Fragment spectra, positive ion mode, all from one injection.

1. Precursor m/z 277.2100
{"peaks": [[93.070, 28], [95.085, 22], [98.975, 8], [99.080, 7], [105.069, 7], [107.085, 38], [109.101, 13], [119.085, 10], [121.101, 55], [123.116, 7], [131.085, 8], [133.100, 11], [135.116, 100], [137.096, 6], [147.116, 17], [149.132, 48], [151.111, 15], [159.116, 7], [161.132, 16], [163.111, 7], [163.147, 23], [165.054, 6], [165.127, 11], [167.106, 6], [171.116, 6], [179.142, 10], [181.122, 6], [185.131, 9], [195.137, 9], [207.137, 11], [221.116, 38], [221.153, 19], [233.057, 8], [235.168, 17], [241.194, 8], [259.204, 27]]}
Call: By mass alone: 99.080 C6H11O+. Candidate ion formulas, none certain: C13H29N2O4+, score 0.14. Eluted at 9.1 min.

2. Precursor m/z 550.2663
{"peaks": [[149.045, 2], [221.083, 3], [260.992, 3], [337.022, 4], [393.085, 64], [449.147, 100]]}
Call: No confident match or formula. Eluted at 9.2 min.

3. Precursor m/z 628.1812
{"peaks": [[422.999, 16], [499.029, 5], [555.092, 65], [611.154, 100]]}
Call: Mass differences fit NH3 to 611.154. Candidate ion formulas, none certain: C25H35NNaO16+, score 0.46; C20H39NO19P+, score 0.20. Eluted at 7.6 min.

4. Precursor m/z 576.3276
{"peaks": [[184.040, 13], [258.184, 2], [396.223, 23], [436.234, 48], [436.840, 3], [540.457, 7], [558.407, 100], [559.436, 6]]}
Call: The ion is C28H51NO9P+. This scan alone may not settle the call. Much of the strong signal is not assigned to this ion. Eluted at 6.2 min.

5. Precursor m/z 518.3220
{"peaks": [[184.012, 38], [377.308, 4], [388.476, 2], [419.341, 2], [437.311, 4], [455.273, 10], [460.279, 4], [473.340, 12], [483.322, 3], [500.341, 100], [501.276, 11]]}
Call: The ion is C26H49NO7P+. This scan alone may not settle the call. Much of the strong signal is not assigned to this ion. Eluted at 6.8 min.

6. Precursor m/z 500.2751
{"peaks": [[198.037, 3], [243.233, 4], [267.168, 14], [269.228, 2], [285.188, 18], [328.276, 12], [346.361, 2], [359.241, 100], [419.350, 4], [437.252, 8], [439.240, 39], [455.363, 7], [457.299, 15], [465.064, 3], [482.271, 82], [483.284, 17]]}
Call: The ion is C25H43NO7P+. This scan alone may not settle the call. Eluted at 7.0 min.

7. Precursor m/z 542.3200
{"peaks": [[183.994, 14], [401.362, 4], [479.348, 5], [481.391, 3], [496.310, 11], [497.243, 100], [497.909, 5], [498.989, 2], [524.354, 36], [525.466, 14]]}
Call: The ion is C28H49NO7P+. This scan alone may not settle the call. Much of the strong signal is not assigned to this ion. Eluted at 7.6 min.

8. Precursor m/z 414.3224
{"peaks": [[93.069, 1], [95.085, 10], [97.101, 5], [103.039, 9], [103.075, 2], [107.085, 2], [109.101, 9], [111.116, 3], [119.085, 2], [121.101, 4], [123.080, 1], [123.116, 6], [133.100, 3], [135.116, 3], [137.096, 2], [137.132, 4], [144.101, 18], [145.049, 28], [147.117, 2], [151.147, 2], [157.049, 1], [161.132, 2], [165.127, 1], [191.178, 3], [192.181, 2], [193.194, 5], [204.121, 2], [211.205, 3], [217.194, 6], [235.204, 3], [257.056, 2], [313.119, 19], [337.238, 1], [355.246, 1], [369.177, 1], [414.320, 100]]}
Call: By mass alone: 144.101 C7H14NO2+, 123.116 C9H15+, 109.101 C8H13+, 103.039 C4H7O3+, 95.085 C7H11+. Eluted at 8.9 min.

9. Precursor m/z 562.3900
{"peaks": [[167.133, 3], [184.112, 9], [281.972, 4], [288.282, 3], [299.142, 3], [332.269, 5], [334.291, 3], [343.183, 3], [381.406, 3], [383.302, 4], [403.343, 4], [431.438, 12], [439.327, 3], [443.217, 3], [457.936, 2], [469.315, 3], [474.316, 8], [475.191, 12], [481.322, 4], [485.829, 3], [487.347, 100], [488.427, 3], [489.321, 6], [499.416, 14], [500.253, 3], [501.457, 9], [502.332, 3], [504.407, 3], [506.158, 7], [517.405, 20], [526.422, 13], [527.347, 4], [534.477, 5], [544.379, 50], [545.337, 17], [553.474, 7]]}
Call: Mass differences fit H2O to 544.379. Candidate ion formulas, none certain: C33H56NO4S+, score 0.09. Eluted at 9.0 min.

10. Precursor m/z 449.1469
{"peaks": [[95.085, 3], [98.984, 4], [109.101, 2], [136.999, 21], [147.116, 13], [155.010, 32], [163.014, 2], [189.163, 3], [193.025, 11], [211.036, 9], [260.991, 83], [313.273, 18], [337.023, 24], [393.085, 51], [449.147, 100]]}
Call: Mass differences fit C4H8 to 393.085. By mass alone: 147.116 C11H15+. Candidate ion formulas, none certain: C19H31O8P2+, score 0.16. Eluted at 10.5 min.

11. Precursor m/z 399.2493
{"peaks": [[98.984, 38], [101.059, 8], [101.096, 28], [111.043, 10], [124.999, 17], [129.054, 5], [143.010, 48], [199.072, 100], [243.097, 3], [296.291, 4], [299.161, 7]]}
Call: [M+H]+ of C18H39O7P; probably Tri(butoxyethyl)phosphate, CCCCOCCOP(=O)(OCCOCCCC)OCCOCCCC or a near isomer. Likely class: Organic phosphoric acids and derivatives. Eluted at 10.4 min.
Structure candidates for C18H39O7P [M+H]+, most likely first: Tri(butoxyethyl)phosphate, CCCCOCCOP(=O)(OCCOCCCC)OCCOCCCC (0.45) | none of these (0.55)

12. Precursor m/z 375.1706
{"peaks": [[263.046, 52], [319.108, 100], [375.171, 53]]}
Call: Mass differences fit C4H8 to 319.108. Ion formula probably C21H28O4P+. Eluted at 8.4 min.

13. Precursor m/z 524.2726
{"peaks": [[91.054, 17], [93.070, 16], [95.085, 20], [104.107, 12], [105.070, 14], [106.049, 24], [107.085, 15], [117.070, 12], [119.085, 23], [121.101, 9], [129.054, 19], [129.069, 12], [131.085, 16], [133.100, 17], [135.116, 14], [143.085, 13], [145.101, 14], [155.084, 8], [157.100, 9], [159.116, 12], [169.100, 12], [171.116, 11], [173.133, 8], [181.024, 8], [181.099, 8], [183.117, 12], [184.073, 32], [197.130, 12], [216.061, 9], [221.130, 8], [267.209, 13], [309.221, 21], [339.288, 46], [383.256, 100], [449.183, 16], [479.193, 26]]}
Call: Mass differences fit C2H8NO4P to 383.256. By mass alone: 129.054 C6H9O3+, 119.085 C9H11+, 106.049 C3H8NO3+, 95.085 C7H11+, 91.054 C7H7+. Candidate ion formulas, none certain: C27H43NO7P+, score 0.18. Eluted at 6.6 min.

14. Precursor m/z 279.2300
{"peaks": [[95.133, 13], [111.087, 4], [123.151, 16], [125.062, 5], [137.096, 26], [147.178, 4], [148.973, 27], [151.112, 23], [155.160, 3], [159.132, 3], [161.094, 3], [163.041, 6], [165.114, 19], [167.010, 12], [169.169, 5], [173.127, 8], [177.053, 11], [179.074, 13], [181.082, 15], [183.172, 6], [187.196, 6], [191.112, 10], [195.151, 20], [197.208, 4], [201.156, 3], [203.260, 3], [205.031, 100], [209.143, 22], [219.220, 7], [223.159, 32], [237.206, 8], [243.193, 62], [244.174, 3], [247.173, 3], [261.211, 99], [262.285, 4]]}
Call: Ion formula probably C18H31O2+. Much of the strong signal is not assigned to this ion. Eluted at 7.8 min.

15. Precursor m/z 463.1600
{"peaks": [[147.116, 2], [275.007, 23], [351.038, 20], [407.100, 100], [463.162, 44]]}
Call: Mass differences fit C4H8 to 407.100. Candidate ion formulas, none certain: C22H28N2O7P+, score 0.48; C27H24N2NaO4+, score 0.11. Eluted at 8.0 min.

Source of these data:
Sample origin: Mus musculus
MS platform: LTQ Orbitrap Velos
Time: 1 days
Material: lung
Method: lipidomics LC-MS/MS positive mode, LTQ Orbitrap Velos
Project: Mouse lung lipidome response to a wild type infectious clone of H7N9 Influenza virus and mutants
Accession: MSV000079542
